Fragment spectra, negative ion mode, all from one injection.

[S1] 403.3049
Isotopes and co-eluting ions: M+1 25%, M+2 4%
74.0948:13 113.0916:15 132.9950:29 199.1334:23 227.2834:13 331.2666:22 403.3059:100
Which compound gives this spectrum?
Ion formula probably C22H43O6-. This scan alone may not settle the call. RT = 3.0 min Collision energy 30.

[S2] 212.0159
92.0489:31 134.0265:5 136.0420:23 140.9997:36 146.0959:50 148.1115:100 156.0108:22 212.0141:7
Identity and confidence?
No annotation. The spectrum may be mixed. RT = 3.0 min Collision energy 30.

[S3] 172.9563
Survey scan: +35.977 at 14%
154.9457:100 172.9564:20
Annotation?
Ion formula probably C7H3Cl2O-. May be an in-source fragment. RT = 3.0 min Collision energy 30.

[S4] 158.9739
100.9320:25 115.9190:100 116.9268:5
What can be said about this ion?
Likely inorganic or metal-containing ion. RT = 3.0 min Collision energy 30.

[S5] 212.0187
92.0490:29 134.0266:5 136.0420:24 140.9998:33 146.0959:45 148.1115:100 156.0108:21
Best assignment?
Not annotated. The spectrum may be mixed. RT = 3.1 min Collision energy 30.

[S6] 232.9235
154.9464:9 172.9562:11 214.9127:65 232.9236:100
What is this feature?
Likely inorganic or metal-containing ion. RT = 3.1 min Collision energy 30.

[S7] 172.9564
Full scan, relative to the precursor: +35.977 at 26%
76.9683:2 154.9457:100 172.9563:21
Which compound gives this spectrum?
Ion formula probably C7H3Cl2O-. May be an in-source fragment. RT = 3.1 min Collision energy 30.

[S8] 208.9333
126.9997:42 154.9461:98 172.9564:100[C7H3Cl2O- (HCl lost)] 191.0559:24 197.9111:64 197.9316:44
Identity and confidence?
Likely formula C7H5Cl3O ([M-H]-, ion C7H4Cl3O-). This scan alone may not settle the call. RT = 3.1 min Collision energy 30.

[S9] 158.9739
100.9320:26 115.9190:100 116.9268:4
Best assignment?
Likely inorganic or metal-containing ion. RT = 3.1 min Collision energy 30.

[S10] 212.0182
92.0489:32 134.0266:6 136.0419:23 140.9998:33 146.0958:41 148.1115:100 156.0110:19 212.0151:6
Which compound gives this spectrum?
Unassigned. The spectrum may be mixed. RT = 3.1 min Collision energy 30.

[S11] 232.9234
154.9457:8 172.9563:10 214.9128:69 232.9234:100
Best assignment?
Likely inorganic or metal-containing ion. RT = 3.1 min Collision energy 30.

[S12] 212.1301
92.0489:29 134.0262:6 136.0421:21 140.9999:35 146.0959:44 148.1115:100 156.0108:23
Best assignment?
Not annotated. The spectrum may be mixed. RT = 3.1 min Collision energy 30.

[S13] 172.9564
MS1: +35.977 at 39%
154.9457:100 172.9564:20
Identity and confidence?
Ion formula probably C7H3Cl2O-. May be an in-source fragment. RT = 3.1 min Collision energy 30.

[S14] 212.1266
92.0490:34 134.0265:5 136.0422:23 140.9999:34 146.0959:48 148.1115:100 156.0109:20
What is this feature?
Unassigned. The spectrum may be mixed. RT = 3.1 min Collision energy 30.

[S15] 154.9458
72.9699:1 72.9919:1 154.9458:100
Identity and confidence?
Likely inorganic or metal-containing ion. This scan alone may not settle the call. RT = 3.1 min Collision energy 30.

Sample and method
Organism or sample type: Homo sapiens
MS platform: Thermo Q Exactive Plus Orbitrap
Method: CSH, negative mode
Time: time point 20
Material: jejunum lumen supernatant
Sample: factor: Time point 20
Study: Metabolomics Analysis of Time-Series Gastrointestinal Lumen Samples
